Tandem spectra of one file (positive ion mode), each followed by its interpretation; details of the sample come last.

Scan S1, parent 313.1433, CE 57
mz:91.0543 ab:100 (C7H7+) | mz:149.0235 ab:28 (C8H5O3+ (loss of C11H16O)) | mz:65.0387 ab:14 (C5H5+)
Assignment: [M+H]+ of C19H20O4; probably Benzyl butyl phthalate, CCCCOC(=O)c1ccccc1C(=O)OCc1ccccc1 or a near isomer. Class: Benzene and substituted derivatives. It comes off at 5.9 min.
Possible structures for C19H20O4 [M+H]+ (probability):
  Benzyl butyl phthalate, CCCCOC(=O)c1ccccc1C(=O)OCc1ccccc1: 0.85
  something else: 0.15

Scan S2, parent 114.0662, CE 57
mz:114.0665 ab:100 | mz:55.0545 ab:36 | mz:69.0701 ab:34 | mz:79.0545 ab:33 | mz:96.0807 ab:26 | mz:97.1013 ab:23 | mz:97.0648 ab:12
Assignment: Tentative composition C4H8N3O+. The spectrum may be mixed. It comes off at 5.9 min.

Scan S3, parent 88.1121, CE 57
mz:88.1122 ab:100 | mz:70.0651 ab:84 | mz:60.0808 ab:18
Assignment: Ion C5H14N+, likely [M+H]+ of C5H13N; structure open. The spectrum may be mixed. It comes off at 5.9 min.

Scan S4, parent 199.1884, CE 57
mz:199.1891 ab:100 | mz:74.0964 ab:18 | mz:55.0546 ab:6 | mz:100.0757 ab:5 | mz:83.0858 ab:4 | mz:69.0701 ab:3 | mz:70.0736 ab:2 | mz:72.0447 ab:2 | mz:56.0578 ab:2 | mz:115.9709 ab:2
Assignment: [M+H]+ of C12H23NO; best candidate, uncertain: Azacyclotridecan-2-one, O=C1CCCCCCCCCCCN1. What was isolated is the M+1 isotope of that ion. It comes off at 5.9 min.

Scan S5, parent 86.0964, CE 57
mz:86.0965 ab:100 (C5H12N+ precursor) | mz:69.0699 ab:12 (C5H9+ (loss of NH3)) | mz:58.0653 ab:6 (C3H8N+ (loss of C2H4)) | mz:59.9722 ab:4 | mz:65.0334 ab:4
Assignment: Ion C5H12N+, likely [M+H]+ of C5H11N; structure open. It comes off at 5.9 min.
Possible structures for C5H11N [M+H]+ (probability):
  Piperidine, C1CCNCC1: 0.16
  3-methylbut-3-en-2-amine, C=C(C)C(C)N: 0.07
  3-methylbutan-1-imine, CC(C)CC=N: 0.06
  something else: 0.71

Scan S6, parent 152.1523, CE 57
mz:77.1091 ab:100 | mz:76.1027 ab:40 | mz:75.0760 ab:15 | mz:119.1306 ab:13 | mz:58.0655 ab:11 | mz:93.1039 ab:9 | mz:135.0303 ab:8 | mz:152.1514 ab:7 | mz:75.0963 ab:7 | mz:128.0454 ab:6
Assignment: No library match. No confident formula. It comes off at 5.9 min.

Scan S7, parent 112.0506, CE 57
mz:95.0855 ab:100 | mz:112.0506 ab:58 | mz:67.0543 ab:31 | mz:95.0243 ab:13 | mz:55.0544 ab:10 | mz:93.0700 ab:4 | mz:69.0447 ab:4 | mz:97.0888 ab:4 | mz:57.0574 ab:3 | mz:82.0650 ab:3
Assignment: Composition C4H6N3O+; not identified further. The spectrum may be mixed. It comes off at 6.0 min.

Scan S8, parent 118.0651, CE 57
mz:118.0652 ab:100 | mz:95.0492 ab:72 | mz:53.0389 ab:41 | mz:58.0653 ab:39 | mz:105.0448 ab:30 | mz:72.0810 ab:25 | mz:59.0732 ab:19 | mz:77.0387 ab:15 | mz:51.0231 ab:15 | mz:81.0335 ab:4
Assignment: Composition C8H8N+; not identified further. It comes off at 6.0 min.

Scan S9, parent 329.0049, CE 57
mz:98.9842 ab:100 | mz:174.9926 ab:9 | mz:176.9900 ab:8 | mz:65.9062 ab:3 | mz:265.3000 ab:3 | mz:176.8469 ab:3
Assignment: [M+H]+ of C9H18Cl3O4P; a weak lead is Tris(2-chloropropyl) phosphate, CC(Cl)COP(=O)(OCC(C)Cl)OCC(C)Cl or something close to it. Class: Organic phosphoric acids and derivatives. What was isolated is the M+2 isotope of that ion. It comes off at 6.0 min.

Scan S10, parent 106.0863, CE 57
mz:88.0757 ab:100 (C4H10NO+ (loss of H2O)) | mz:106.0863 ab:92 (C4H12NO2+ precursor) | mz:70.0652 ab:88 (C4H8N+ (loss of 2 H2O)) | mz:58.0652 ab:68 (C3H8N+ (loss of CH4O2)) | mz:56.0771 ab:11
Assignment: [M+H]+ of C4H11NO2; probably Diethanolamine, OCCNCCO or a near isomer. Class: Organonitrogen compounds. It comes off at 6.0 min.
Possible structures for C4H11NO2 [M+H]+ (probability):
  Diethanolamine, OCCNCCO: 0.44
  something else: 0.56

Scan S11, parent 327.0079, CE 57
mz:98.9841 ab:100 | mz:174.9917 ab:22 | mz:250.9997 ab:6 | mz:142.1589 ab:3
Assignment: Tentative composition C9H19Cl3O4P+. It comes off at 6.0 min.
Possible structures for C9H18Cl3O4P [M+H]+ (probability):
  Tris(2-chloropropyl) phosphate, CC(Cl)COP(=O)(OCC(C)Cl)OCC(C)Cl: 0.39
  Tris(1-chloro-2-propyl)phosphate, CC(CCl)OP(=O)(OC(C)CCl)OC(C)CCl: 0.17
  bis(1-chloropropan-2-yl) 2-chloropropyl phosphate, CC(Cl)COP(=O)(OC(C)CCl)OC(C)CCl: 0.06
  1-chloropropan-2-yl bis(2-chloropropyl) phosphate, CC(Cl)COP(=O)(OCC(C)Cl)OC(C)CCl: 0.04
  Tris(3-chloropropyl) phosphate, O=P(OCCCCl)(OCCCCl)OCCCCl: 0.04
  something else: 0.30

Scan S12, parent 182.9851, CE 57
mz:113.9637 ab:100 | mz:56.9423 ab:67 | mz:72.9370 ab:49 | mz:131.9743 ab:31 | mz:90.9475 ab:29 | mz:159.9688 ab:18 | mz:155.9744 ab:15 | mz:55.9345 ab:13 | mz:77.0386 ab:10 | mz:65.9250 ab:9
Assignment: Reads as inorganic or metal-containing ion. It comes off at 6.0 min.

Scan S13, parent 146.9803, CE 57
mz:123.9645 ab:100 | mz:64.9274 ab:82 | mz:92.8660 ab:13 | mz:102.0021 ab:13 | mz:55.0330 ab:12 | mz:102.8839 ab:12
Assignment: Reads as inorganic or metal-containing ion. It comes off at 6.0 min.

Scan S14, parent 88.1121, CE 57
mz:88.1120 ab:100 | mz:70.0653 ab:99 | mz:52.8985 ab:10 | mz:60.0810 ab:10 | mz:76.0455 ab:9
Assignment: Composition C5H14N+; not identified further. This scan alone may not settle the call. The spectrum may be mixed. It comes off at 6.0 min.

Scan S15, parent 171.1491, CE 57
mz:171.1495 ab:100 (C9H19N2O+ precursor) | mz:72.0445 ab:91 (C3H6NO+ (loss of C6H13N)) | mz:89.0710 ab:67 (C3H9N2O+ (loss of C6H10)) | mz:55.0544 ab:37 (C4H7+ (loss of C5H12N2O)) | mz:83.0854 ab:17 (C6H11+ (loss of C3H8N2O)) | mz:141.0904 ab:7 | mz:111.0551 ab:6 | mz:154.9613 ab:6 | mz:153.0677 ab:6 | mz:98.0357 ab:6
Assignment: Ion C9H19N2O+, likely [M+H]+ of C9H18N2O; structure open. It comes off at 6.0 min.
Possible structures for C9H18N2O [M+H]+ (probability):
  3-Cyclohexyl-1,1-dimethylurea, CN(C)C(=O)NC1CCCCC1: 0.27
  something else: 0.73

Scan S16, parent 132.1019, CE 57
mz:86.0964 ab:100 (C5H12N+ (loss of CH2O2)) | mz:90.9033 ab:23 | mz:102.1004 ab:15 | mz:104.9045 ab:14
Assignment: Ion C6H14NO2+, likely [M+H]+ of C6H13NO2; structure open. Class: Carboxylic acids and derivatives. It comes off at 6.0 min.
Possible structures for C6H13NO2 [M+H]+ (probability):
  Isoleucine, CCC(C)C(N)C(=O)O: 0.30
  Leucine, CC(C)CC(N)C(=O)O: 0.03
  something else: 0.67

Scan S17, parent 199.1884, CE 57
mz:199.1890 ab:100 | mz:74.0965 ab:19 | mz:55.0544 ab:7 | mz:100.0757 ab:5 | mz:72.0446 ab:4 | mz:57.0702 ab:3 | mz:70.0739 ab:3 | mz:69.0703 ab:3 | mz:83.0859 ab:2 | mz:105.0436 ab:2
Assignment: [M+H]+ of C12H23NO; best candidate, uncertain: Azacyclotridecan-2-one, O=C1CCCCCCCCCCCN1. What was isolated is the M+1 isotope of that ion. It comes off at 6.0 min.

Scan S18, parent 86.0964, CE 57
mz:86.0964 ab:100 (C5H12N+ precursor) | mz:69.0699 ab:12 (C5H9+ (loss of NH3)) | mz:60.9866 ab:5
Assignment: Composition C5H12N+; not identified further. This scan alone may not settle the call. It comes off at 6.0 min.

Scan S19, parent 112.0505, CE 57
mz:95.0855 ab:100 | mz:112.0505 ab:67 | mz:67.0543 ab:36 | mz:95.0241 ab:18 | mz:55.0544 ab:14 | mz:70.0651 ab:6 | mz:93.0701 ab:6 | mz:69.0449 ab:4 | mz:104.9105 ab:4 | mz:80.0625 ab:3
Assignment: Composition C4H6N3O+; not identified further. The spectrum may be mixed. It comes off at 6.0 min.

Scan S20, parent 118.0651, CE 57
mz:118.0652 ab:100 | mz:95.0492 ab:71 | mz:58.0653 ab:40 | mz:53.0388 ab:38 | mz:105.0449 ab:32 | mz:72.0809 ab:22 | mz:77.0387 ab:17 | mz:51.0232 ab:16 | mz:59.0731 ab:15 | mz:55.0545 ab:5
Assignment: Composition C8H8N+; not identified further. It comes off at 6.0 min.

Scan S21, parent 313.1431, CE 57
mz:91.0542 ab:100 (C7H7+) | mz:149.0233 ab:32 (C8H5O3+ (loss of C11H16O)) | mz:65.0387 ab:11 (C5H5+) | mz:145.1310 ab:2
Assignment: [M+H]+ of C19H20O4; probably Benzyl butyl phthalate, CCCCOC(=O)c1ccccc1C(=O)OCc1ccccc1 or a near isomer. Class: Benzene and substituted derivatives. It comes off at 6.1 min.
Possible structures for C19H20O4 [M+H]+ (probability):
  Benzyl butyl phthalate, CCCCOC(=O)c1ccccc1C(=O)OCc1ccccc1: 0.85
  something else: 0.15

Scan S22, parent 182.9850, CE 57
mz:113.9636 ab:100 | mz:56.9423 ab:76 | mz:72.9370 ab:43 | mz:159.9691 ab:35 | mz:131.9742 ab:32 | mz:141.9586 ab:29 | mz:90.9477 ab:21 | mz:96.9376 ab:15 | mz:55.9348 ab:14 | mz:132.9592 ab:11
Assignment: Reads as inorganic or metal-containing ion. It comes off at 6.1 min.

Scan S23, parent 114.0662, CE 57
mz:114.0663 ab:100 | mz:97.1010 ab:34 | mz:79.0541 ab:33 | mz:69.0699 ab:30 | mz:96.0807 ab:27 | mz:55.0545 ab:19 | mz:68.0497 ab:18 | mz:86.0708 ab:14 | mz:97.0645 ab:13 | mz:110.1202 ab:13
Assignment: Tentative composition C4H8N3O+. The spectrum may be mixed. It comes off at 6.1 min.

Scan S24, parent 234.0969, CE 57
mz:73.0284 ab:100 (C3H5O2+ (loss of C6H11NO4)) | mz:234.0967 ab:47 (C9H16NO6+ precursor) | mz:188.0913 ab:36 (C8H14NO4+ (loss of CH2O2)) | mz:188.0747 ab:7
Assignment: Ion C9H16NO6+, likely [M+H]+ of C9H15NO6; structure open. It comes off at 6.1 min.

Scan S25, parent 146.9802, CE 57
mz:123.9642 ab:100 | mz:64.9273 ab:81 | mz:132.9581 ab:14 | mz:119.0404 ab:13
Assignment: Reads as inorganic or metal-containing ion. It comes off at 6.1 min.

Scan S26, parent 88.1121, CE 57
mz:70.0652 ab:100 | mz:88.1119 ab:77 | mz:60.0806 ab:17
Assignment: Ion C5H14N+, likely [M+H]+ of C5H13N; structure open. The spectrum may be mixed. It comes off at 6.1 min.

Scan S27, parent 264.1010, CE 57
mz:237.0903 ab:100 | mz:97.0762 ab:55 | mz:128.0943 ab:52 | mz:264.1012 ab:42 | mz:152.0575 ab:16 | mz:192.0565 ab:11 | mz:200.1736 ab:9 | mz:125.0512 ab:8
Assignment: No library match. Formula candidates: C9H18N3O4S+ 0.80. The first would be C9H17N3O4S as [M+H]+. Under C9H18N3O4S+: fragments: 237.0903 C8H17N2O4S+, 97.0762 C5H9N2+. Neutral losses: HCN to 237.0903. It comes off at 6.1 min.

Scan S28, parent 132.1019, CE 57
mz:86.0963 ab:100 (C5H12N+ (loss of CH2O2)) | mz:90.9031 ab:13 | mz:79.0683 ab:12 | mz:91.0675 ab:9
Assignment: Ion C6H14NO2+, likely [M+H]+ of C6H13NO2; structure open. Class: Carboxylic acids and derivatives. It comes off at 6.1 min.
Possible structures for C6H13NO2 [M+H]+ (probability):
  Isoleucine, CCC(C)C(N)C(=O)O: 0.30
  Leucine, CC(C)CC(N)C(=O)O: 0.03
  something else: 0.67

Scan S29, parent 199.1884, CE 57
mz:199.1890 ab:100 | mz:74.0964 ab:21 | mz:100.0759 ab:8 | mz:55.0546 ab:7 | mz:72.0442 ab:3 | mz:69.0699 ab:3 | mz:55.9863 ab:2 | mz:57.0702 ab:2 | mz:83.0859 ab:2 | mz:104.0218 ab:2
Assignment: [M+H]+ of C12H23NO; best candidate, uncertain: Azacyclotridecan-2-one, O=C1CCCCCCCCCCCN1. What was isolated is the M+1 isotope of that ion. It comes off at 6.1 min.

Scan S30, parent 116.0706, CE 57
mz:70.0652 ab:100 (C4H8N+ pyrrolinium (proline/pyrrolidine immonium)) | mz:116.0707 ab:75 (C5H10NO2+ precursor) | mz:74.0964 ab:24 | mz:98.0714 ab:20 | mz:72.0445 ab:15 (C3H6NO+ (loss of C2H4O)) | mz:60.0447 ab:10 (C2H6NO+ (loss of C3H4O))
Assignment: Likely Proline, O=C(O)C1CCCN1 (C5H9NO2, [M+H]+). Class: Carboxylic acids and derivatives. It comes off at 6.1 min.
Possible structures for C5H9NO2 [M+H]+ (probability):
  Proline, O=C(O)C1CCCN1: 0.74
  something else: 0.26

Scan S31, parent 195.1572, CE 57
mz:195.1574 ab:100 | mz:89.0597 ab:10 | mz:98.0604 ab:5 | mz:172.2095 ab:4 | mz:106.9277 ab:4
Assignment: Composition C12H20NO+; not identified further. What was isolated is the M+1 isotope of that ion. It comes off at 6.1 min.

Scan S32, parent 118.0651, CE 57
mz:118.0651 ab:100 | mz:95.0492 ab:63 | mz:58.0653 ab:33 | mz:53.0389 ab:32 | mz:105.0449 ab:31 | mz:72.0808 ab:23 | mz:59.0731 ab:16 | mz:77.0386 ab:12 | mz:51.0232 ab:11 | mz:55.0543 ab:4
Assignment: Composition C8H8N+; not identified further. It comes off at 6.1 min.

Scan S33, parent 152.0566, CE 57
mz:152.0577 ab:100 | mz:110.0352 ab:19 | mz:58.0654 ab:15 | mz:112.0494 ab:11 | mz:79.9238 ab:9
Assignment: Tentative composition C5H6N5O+. It comes off at 6.1 min.

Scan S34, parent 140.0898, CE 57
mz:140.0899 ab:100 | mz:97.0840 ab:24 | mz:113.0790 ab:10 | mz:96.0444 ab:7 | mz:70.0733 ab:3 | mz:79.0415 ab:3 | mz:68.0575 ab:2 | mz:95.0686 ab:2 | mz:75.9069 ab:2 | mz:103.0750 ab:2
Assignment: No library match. No confident formula. Neutral losses: HCN to 113.0790, HNCO to 97.0840. It comes off at 6.1 min.

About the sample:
Mass spectrometer: Thermo Q Exactive HF hybrid Orbitrap
Run type: blank
Data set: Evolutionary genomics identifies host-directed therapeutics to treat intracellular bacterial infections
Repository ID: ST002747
